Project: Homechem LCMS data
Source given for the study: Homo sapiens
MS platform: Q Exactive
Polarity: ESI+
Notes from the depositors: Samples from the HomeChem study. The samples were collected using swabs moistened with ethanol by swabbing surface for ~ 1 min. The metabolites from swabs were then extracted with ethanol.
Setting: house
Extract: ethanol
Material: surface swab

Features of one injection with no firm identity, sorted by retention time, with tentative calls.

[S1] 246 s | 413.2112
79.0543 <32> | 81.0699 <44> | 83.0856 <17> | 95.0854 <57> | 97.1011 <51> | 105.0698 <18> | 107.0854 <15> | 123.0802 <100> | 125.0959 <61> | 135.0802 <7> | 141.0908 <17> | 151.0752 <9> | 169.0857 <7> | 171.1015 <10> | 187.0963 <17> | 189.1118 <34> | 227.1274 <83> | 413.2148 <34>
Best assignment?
Tentatively latrunculin B, CC1=CC(=O)OC2CC(CCC(C)C=CCC1)OC(O)(C1CSC(=O)N1)C2 or a related isomer (C20H29NO5S, [M+NH4]+). This scan alone may not settle the call. Confidence 0.53.
Structure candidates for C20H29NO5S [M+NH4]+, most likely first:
  latrunculin B, CC1=CC(=O)OC2CC(CCC(C)C=CCC1)OC(O)(C1CSC(=O)N1)C2 38%
  something else 62%
Annotated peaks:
  79.0543 = C6H7+
  81.0699 = C6H9+
  83.0856 = C6H11+
  95.0854 = C7H11+
  97.1011 = C7H13+
  105.0698 = C8H9+
  107.0854 = C8H11+
  123.0802 = C8H11O+
  135.0802 = C9H11O+
  141.0908 = C8H13O2+
  151.0752 = C9H11O2+
  169.0857 = C9H13O3+
  171.1015 = C9H15O3+
  187.0963 = C9H15O4+
  189.1118 = C9H17O4+
  227.1274 = C12H19O4+ (C8H14N2OS lost)
  413.2148 = C20H33N2O5S+ precursor

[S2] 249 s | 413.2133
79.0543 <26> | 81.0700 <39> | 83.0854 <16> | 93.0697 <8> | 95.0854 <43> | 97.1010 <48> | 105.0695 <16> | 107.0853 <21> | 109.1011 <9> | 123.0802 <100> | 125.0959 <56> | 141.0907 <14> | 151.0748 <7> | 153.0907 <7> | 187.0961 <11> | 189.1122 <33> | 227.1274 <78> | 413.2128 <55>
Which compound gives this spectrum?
Tentative composition C19H34NaO8+.
Annotated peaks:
  79.0543 = C6H7+
  81.0700 = C6H9+
  83.0854 = C6H11+
  93.0697 = C7H9+
  95.0854 = C7H11+
  97.1010 = C7H13+
  105.0695 = C8H9+
  107.0853 = C8H11+
  109.1011 = C8H13+
  123.0802 = C8H11O+
  141.0907 = C8H13O2+
  151.0748 = C9H11O2+
  153.0907 = C9H13O2+
  187.0961 = C9H15O4+
  189.1122 = C9H17O4+
  227.1274 = C12H19O4+ (C7H15NaO4 lost)
  413.2128 = C19H34NaO8+ precursor

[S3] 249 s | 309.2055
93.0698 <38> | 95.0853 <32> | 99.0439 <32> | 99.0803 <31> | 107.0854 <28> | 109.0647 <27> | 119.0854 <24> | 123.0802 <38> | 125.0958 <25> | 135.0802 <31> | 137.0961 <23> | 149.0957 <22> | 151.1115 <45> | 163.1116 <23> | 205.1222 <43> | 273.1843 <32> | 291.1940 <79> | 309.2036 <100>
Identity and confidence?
Mass differences fit H2O to 291.1940, 2 H2O to 273.1843. Low-mass fragments fit 163.1116 C11H15O+, 151.1115 C10H15O+, 149.0957 C10H13O+, 137.0961 C9H13O+, 135.0802 C9H11O+, 123.0802 C8H11O+, 119.0854 C9H11+, 109.0647 C7H9O+, 107.0854 C8H11+, 99.0803 C6H11O+, 99.0439 C5H7O2+, 95.0853 C7H11+, 93.0698 C7H9+.

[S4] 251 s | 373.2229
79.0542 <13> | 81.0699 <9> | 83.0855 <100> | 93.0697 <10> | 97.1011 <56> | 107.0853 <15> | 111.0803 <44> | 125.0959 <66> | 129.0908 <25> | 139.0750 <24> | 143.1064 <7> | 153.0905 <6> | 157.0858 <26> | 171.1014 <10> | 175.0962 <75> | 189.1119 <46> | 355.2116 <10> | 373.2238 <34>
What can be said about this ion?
Tentative composition C19H33O7+. This ion alone may not settle the call. Confidence 0.67.
Annotated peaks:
  79.0542 = C6H7+
  81.0699 = C6H9+
  83.0855 = C6H11+
  93.0697 = C7H9+
  97.1011 = C7H13+
  107.0853 = C8H11+
  111.0803 = C7H11O+
  129.0908 = C7H13O2+
  139.0750 = C8H11O2+
  143.1064 = C8H15O2+
  153.0905 = C9H13O2+
  157.0858 = C8H13O3+
  171.1014 = C9H15O3+
  175.0962 = C8H15O4+ (C11H18O3 lost)
  189.1119 = C9H17O4+ (C10H16O3 lost)
  355.2116 = C19H31O6+ (H2O lost)
  373.2238 = C19H33O7+ precursor

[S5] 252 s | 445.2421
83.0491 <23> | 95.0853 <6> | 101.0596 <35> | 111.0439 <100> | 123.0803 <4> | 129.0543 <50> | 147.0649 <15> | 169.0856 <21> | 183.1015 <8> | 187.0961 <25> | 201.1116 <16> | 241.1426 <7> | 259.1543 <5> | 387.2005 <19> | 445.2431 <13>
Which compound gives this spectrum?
Tentative composition C22H37O9+. This scan alone may not settle the call. Confidence 0.83.
Annotated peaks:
  83.0491 = C5H7O+
  95.0853 = C7H11+
  101.0596 = C5H9O2+
  111.0439 = C6H7O2+
  123.0803 = C8H11O+
  129.0543 = C6H9O3+
  147.0649 = C6H11O4+
  169.0856 = C9H13O3+
  183.1015 = C10H15O3+
  187.0961 = C9H15O4+
  201.1116 = C10H17O4+
  241.1426 = C13H21O4+
  259.1543 = C13H23O5+ (C9H14O4 lost)
  387.2005 = C19H31O8+ (C3H6O lost)
  445.2431 = C22H37O9+ precursor

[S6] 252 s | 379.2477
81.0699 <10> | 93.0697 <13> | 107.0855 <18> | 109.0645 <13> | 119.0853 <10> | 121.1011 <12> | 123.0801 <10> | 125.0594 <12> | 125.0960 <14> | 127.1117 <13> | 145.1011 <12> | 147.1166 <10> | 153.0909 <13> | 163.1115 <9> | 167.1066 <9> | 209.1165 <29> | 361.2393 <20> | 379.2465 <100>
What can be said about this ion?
C22H35O5+; most likely C22H34O5 as [M+H]+. No structure assigned. Confidence 0.84.
Structure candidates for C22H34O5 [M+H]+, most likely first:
  C=C1C=CC(C(C)CCC)OC(=O)C(C)C(O)C2OC2C(C)CC2OC2C1 6%
  CCC1OC(C(C)=CC(C)C=CC2CC(OC)=C(C)C(=O)O2)CCC1(C)O 4%
  something else 90%
Annotated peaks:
  81.0699 = C6H9+
  93.0697 = C7H9+
  107.0855 = C8H11+
  109.0645 = C7H9O+
  119.0853 = C9H11+
  121.1011 = C9H13+
  123.0801 = C8H11O+
  125.0594 = C7H9O2+
  127.1117 = C8H15O+
  145.1011 = C11H13+
  147.1166 = C11H15+
  153.0909 = C9H13O2+
  163.1115 = C11H15O+
  167.1066 = C10H15O2+
  209.1165 = C12H17O3+ (C10H18O2 lost)
  379.2465 = C22H35O5+ precursor

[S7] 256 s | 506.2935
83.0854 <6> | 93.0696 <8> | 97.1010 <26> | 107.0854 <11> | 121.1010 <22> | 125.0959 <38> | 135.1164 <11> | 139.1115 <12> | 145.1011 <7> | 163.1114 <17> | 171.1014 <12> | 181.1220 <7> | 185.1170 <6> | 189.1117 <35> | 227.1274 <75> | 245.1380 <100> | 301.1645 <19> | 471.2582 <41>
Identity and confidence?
Tentative composition C24H44NO10+. Confidence 0.88.
Annotated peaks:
  83.0854 = C6H11+
  93.0696 = C7H9+
  97.1010 = C7H13+
  107.0854 = C8H11+
  121.1010 = C9H13+
  135.1164 = C10H15+
  139.1115 = C9H15O+
  145.1011 = C11H13+
  163.1114 = C11H15O+
  171.1014 = C9H15O3+
  181.1220 = C11H17O2+
  185.1170 = C10H17O3+
  189.1117 = C9H17O4+
  227.1274 = C12H19O4+
  245.1380 = C12H21O5+
  301.1645 = C15H25O6+
  471.2582 = C24H39O9+ (H2O + NH3 lost)

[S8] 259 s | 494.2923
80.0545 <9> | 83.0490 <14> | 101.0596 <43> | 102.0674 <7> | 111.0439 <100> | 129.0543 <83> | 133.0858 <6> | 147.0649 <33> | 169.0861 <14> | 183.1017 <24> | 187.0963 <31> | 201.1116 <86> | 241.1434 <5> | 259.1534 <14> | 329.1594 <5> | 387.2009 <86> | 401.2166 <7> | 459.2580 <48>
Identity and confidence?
Tentative formulas, best first: C27H44NO5S+, score 0.29. Low-mass fragments fit 169.0861 C9H13O3+, 147.0649 C6H11O4+, 133.0858 C6H13O3+, 129.0543 C6H9O3+, 111.0439 C6H7O2+, 101.0596 C5H9O2+, 83.0490 C5H7O+.

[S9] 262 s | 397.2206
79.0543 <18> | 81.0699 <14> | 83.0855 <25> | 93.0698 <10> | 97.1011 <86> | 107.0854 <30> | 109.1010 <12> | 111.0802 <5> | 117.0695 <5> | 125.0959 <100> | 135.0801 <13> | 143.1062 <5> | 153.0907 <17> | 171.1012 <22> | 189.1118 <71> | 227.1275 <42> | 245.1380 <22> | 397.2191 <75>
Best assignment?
Tentative composition C19H34NaO7+. This ion alone may not settle the call. Confidence 0.64.
Annotated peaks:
  79.0543 = C6H7+
  81.0699 = C6H9+
  83.0855 = C6H11+
  93.0698 = C7H9+
  97.1011 = C7H13+
  107.0854 = C8H11+
  109.1010 = C8H13+
  111.0802 = C7H11O+
  117.0695 = C9H9+
  135.0801 = C9H11O+
  143.1062 = C8H15O2+
  153.0907 = C9H13O2+
  171.1012 = C9H15O3+
  189.1118 = C9H17O4+
  227.1275 = C12H19O4+ (C7H15NaO3 lost)
  245.1380 = C12H21O5+ (C7H13NaO2 lost)
  397.2191 = C19H34NaO7+ precursor

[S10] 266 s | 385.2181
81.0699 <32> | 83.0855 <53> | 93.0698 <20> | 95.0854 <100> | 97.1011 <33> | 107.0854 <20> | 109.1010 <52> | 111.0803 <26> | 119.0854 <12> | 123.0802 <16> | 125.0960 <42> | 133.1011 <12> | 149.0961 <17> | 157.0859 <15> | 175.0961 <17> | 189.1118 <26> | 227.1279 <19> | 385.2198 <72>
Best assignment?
Low-mass fragments fit 157.0859 C8H13O3+, 149.0961 C10H13O+, 133.1011 C10H13+, 123.0802 C8H11O+, 119.0854 C9H11+, 111.0803 C7H11O+, 109.1010 C8H13+, 107.0854 C8H11+, 97.1011 C7H13+, 95.0854 C7H11+, 93.0698 C7H9+, 83.0855 C6H11+, 81.0699 C6H9+.

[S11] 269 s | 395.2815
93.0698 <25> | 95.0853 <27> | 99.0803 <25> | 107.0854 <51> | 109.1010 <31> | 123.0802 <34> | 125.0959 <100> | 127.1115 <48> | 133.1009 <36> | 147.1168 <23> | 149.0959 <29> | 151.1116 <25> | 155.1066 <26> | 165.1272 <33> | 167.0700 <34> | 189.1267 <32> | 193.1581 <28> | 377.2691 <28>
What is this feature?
Tentative formulas, best first: C20H43O5S+, score 0.26. Low-mass fragments fit 165.1272 C11H17O+, 155.1066 C9H15O2+, 151.1116 C10H15O+, 149.0959 C10H13O+, 147.1168 C11H15+, 133.1009 C10H13+, 127.1115 C8H15O+, 123.0802 C8H11O+, 109.1010 C8H13+, 107.0854 C8H11+, 99.0803 C6H11O+, 95.0853 C7H11+, 93.0698 C7H9+.

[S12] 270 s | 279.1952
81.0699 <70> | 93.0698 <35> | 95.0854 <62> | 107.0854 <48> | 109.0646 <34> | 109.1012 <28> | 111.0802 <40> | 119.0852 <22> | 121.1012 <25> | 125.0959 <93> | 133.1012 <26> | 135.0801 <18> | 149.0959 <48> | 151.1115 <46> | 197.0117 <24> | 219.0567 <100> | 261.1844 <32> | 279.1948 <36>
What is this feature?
Ion formula C17H27O3+; adduct and structure open. Confidence 1.00.
Annotated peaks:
  81.0699 = C6H9+ (C11H18O3 lost)
  93.0698 = C7H9+ (C10H18O3 lost)
  95.0854 = C7H11+ (C10H16O3 lost)
  107.0854 = C8H11+ (C9H16O3 lost)
  109.0646 = C7H9O+ (C10H18O2 lost)
  109.1012 = C8H13+ (C9H14O3 lost)
  111.0802 = C7H11O+ (C10H16O2 lost)
  119.0852 = C9H11+ (C8H16O3 lost)
  121.1012 = C9H13+ (C8H14O3 lost)
  133.1012 = C10H13+ (C7H14O3 lost)
  135.0801 = C9H11O+ (C8H16O2 lost)
  149.0959 = C10H13O+ (C7H14O2 lost)
  151.1115 = C10H15O+ (C7H12O2 lost)
  261.1844 = C17H25O2+ (H2O lost)
  279.1948 = C17H27O3+ precursor

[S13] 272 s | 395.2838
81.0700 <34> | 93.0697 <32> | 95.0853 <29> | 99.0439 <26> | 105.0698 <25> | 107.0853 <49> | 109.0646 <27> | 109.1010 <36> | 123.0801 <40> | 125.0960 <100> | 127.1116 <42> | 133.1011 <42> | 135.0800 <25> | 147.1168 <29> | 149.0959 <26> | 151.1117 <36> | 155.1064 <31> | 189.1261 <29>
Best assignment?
Low-mass fragments fit 155.1064 C9H15O2+, 151.1117 C10H15O+, 149.0959 C10H13O+, 147.1168 C11H15+, 135.0800 C9H11O+, 133.1011 C10H13+, 127.1116 C8H15O+, 123.0801 C8H11O+, 109.1010 C8H13+, 109.0646 C7H9O+, 107.0853 C8H11+, 105.0698 C8H9+, 99.0439 C5H7O2+, 95.0853 C7H11+, 93.0697 C7H9+, 81.0700 C6H9+.

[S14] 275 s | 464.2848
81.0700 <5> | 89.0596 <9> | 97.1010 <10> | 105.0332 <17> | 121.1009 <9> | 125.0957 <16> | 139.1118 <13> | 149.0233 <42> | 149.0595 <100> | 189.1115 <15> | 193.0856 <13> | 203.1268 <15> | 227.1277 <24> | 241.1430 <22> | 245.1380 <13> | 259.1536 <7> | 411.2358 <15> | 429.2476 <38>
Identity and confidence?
Tentative composition C22H42NO9+.
Annotated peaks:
  81.0700 = C6H9+
  89.0596 = C4H9O2+
  97.1010 = C7H13+
  105.0332 = C7H5O+
  121.1009 = C9H13+
  139.1118 = C9H15O+
  149.0233 = C8H5O3+
  149.0595 = C9H9O2+
  189.1115 = C9H17O4+
  193.0856 = C11H13O3+
  203.1268 = C10H19O4+
  227.1277 = C12H19O4+
  241.1430 = C13H21O4+
  245.1380 = C12H21O5+
  259.1536 = C13H23O5+
  411.2358 = C22H35O7+ (2 H2O + NH3 lost)
  429.2476 = C22H37O8+ (H2O + NH3 lost)

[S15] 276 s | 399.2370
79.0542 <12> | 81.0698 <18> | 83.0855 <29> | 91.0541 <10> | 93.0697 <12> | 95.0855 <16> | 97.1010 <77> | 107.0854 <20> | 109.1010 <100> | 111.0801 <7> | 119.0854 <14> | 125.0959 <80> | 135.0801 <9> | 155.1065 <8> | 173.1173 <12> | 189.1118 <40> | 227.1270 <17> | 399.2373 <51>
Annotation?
C21H35O7+; most likely C21H34O7 as [M+H]+. No structure assigned. Confidence 0.73.
Annotated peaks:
  79.0542 = C6H7+
  81.0698 = C6H9+
  83.0855 = C6H11+
  91.0541 = C7H7+
  93.0697 = C7H9+
  95.0855 = C7H11+
  97.1010 = C7H13+
  107.0854 = C8H11+
  109.1010 = C8H13+
  111.0801 = C7H11O+
  119.0854 = C9H11+
  135.0801 = C9H11O+
  155.1065 = C9H15O2+
  173.1173 = C9H17O3+
  189.1118 = C9H17O4+
  227.1270 = C12H19O4+ (C9H16O3 lost)
  399.2373 = C21H35O7+ precursor

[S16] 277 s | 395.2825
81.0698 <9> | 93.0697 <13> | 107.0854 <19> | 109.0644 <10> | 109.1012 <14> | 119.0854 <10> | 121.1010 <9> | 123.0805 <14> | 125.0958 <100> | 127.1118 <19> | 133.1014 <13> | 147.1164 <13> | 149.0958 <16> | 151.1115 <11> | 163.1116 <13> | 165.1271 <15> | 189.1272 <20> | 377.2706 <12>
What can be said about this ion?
Tentative formulas, best first: C20H43O5S+, score 0.42. Low-mass fragments fit 165.1271 C11H17O+, 163.1116 C11H15O+, 151.1115 C10H15O+, 149.0958 C10H13O+, 147.1164 C11H15+, 133.1014 C10H13+, 127.1118 C8H15O+, 123.0805 C8H11O+, 121.1010 C9H13+, 119.0854 C9H11+, 109.1012 C8H13+, 109.0644 C7H9O+, 107.0854 C8H11+, 93.0697 C7H9+, 81.0698 C6H9+.

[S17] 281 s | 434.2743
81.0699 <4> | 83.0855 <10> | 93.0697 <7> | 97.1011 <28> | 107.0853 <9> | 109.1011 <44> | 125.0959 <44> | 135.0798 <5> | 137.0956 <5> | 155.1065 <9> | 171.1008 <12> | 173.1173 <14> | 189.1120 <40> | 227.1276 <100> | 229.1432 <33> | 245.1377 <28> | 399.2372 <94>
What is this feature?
C21H40NO8+; most likely C21H36O8 as [M+NH4]+. No structure assigned. Confidence 0.97.
Annotated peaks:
  81.0699 = C6H9+
  83.0855 = C6H11+
  93.0697 = C7H9+
  97.1011 = C7H13+
  107.0853 = C8H11+
  109.1011 = C8H13+
  135.0798 = C9H11O+
  137.0956 = C9H13O+
  155.1065 = C9H15O2+
  171.1008 = C9H15O3+
  173.1173 = C9H17O3+
  189.1120 = C9H17O4+
  227.1276 = C12H19O4+
  229.1432 = C12H21O4+
  245.1377 = C12H21O5+ (C9H19NO3 lost)
  399.2372 = C21H35O7+ (H2O + NH3 lost)

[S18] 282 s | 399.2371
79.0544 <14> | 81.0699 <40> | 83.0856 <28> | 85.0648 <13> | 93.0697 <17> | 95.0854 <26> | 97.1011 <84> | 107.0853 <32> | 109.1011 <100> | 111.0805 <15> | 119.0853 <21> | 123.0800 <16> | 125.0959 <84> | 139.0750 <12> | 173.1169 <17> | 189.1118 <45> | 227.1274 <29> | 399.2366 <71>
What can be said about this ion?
C21H35O7+; most likely C21H34O7 as [M+H]+. No structure assigned. Confidence 0.72.
Annotated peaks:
  79.0544 = C6H7+
  81.0699 = C6H9+
  83.0856 = C6H11+
  85.0648 = C5H9O+
  93.0697 = C7H9+
  95.0854 = C7H11+
  97.1011 = C7H13+
  107.0853 = C8H11+
  109.1011 = C8H13+
  111.0805 = C7H11O+
  119.0853 = C9H11+
  123.0800 = C8H11O+
  139.0750 = C8H11O2+
  173.1169 = C9H17O3+
  189.1118 = C9H17O4+
  227.1274 = C12H19O4+ (C9H16O3 lost)
  399.2366 = C21H35O7+ precursor

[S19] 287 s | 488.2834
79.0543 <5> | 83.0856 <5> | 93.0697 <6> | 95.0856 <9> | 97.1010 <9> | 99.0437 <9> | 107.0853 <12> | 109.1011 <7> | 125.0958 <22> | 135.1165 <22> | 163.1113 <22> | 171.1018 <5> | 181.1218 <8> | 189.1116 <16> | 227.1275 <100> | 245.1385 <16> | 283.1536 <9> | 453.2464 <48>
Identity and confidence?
Tentative formulas, best first: C24H42NO9+, score 0.26. Mass differences fit H2O + NH3 to 453.2464. Low-mass fragments fit 171.1018 C9H15O3+, 163.1113 C11H15O+, 135.1165 C10H15+, 109.1011 C8H13+, 107.0853 C8H11+, 99.0437 C5H7O2+, 97.1010 C7H13+, 95.0856 C7H11+, 93.0697 C7H9+, 83.0856 C6H11+, 79.0543 C6H7+.

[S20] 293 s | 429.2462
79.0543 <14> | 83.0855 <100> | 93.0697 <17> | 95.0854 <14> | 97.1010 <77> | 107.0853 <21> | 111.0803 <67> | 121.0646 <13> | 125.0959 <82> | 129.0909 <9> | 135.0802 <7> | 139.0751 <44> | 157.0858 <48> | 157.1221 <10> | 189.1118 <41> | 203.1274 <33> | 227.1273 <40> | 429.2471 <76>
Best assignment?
Tentative composition C22H37O8+. Confidence 0.80.
Annotated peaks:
  79.0543 = C6H7+
  83.0855 = C6H11+
  93.0697 = C7H9+
  95.0854 = C7H11+
  97.1010 = C7H13+
  107.0853 = C8H11+
  111.0803 = C7H11O+
  121.0646 = C8H9O+
  129.0909 = C7H13O2+
  135.0802 = C9H11O+
  139.0751 = C8H11O2+
  157.0858 = C8H13O3+
  157.1221 = C9H17O2+
  189.1118 = C9H17O4+
  203.1274 = C10H19O4+
  227.1273 = C12H19O4+
  429.2471 = C22H37O8+ precursor

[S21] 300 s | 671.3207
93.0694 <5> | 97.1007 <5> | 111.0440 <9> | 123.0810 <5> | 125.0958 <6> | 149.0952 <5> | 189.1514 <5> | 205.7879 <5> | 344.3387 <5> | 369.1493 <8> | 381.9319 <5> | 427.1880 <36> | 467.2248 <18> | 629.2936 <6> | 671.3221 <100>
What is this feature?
Low-mass fragments fit 111.0440 C6H7O2+, 97.1007 C7H13+, 93.0694 C7H9+.

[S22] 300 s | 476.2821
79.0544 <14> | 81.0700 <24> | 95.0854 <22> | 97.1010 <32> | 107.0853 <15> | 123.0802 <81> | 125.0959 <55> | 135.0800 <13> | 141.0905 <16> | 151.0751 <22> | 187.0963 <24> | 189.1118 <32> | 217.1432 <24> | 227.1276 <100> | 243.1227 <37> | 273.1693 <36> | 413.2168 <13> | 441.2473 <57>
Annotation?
Low-mass fragments fit 141.0905 C8H13O2+, 135.0800 C9H11O+, 123.0802 C8H11O+, 107.0853 C8H11+, 97.1010 C7H13+, 95.0854 C7H11+, 81.0700 C6H9+, 79.0544 C6H7+.

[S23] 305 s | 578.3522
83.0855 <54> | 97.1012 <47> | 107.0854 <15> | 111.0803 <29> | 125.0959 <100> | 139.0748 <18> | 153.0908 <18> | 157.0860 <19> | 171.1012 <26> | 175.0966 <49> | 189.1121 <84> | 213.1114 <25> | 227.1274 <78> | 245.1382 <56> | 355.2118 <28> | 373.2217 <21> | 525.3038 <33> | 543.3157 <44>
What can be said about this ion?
Tentative composition C28H52NO11+.
Annotated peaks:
  83.0855 = C6H11+
  97.1012 = C7H13+
  107.0854 = C8H11+
  111.0803 = C7H11O+
  139.0748 = C8H11O2+
  153.0908 = C9H13O2+
  157.0860 = C8H13O3+
  171.1012 = C9H15O3+
  175.0966 = C8H15O4+
  189.1121 = C9H17O4+
  213.1114 = C11H17O4+
  227.1274 = C12H19O4+
  245.1382 = C12H21O5+
  355.2118 = C19H31O6+
  373.2217 = C19H33O7+
  525.3038 = C28H45O9+ (2 H2O + NH3 lost)
  543.3157 = C28H47O10+ (H2O + NH3 lost)

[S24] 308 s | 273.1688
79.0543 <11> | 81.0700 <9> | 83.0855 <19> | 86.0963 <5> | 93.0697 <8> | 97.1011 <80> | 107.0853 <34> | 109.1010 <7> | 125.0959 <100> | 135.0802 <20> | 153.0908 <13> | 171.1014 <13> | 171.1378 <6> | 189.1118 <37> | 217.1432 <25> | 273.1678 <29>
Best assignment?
C14H25O5+; most likely C14H24O5 as [M+H]+. No structure assigned. Confidence 0.84.
Annotated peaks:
  79.0543 = C6H7+ (C8H18O5 lost)
  81.0700 = C6H9+ (C8H16O5 lost)
  83.0855 = C6H11+ (C8H14O5 lost)
  93.0697 = C7H9+ (C7H16O5 lost)
  97.1011 = C7H13+ (C7H12O5 lost)
  107.0853 = C8H11+ (C6H14O5 lost)
  109.1010 = C8H13+ (C6H12O5 lost)
  135.0802 = C9H11O+ (C5H14O4 lost)
  153.0908 = C9H13O2+ (C5H12O3 lost)
  171.1014 = C9H15O3+ (C5H10O2 lost)
  171.1378 = C10H19O2+ (C4H6O3 lost)
  189.1118 = C9H17O4+ (C5H8O lost)
  217.1432 = C11H21O4+ (C3H4O lost)
  273.1678 = C14H25O5+ precursor

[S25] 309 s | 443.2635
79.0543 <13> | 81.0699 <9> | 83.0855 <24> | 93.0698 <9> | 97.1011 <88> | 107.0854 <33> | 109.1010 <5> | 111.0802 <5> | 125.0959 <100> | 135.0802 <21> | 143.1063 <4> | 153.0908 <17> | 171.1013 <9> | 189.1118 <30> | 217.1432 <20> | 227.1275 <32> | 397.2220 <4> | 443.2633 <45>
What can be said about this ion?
Tentative composition C23H39O8+. Confidence 0.78.
Annotated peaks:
  79.0543 = C6H7+
  81.0699 = C6H9+
  83.0855 = C6H11+
  93.0698 = C7H9+
  97.1011 = C7H13+
  107.0854 = C8H11+
  109.1010 = C8H13+
  111.0802 = C7H11O+
  135.0802 = C9H11O+
  143.1063 = C8H15O2+
  153.0908 = C9H13O2+
  171.1013 = C9H15O3+
  189.1118 = C9H17O4+
  217.1432 = C11H21O4+
  227.1275 = C12H19O4+
  397.2220 = C21H33O7+ (C2H6O lost)
  443.2633 = C23H39O8+ precursor
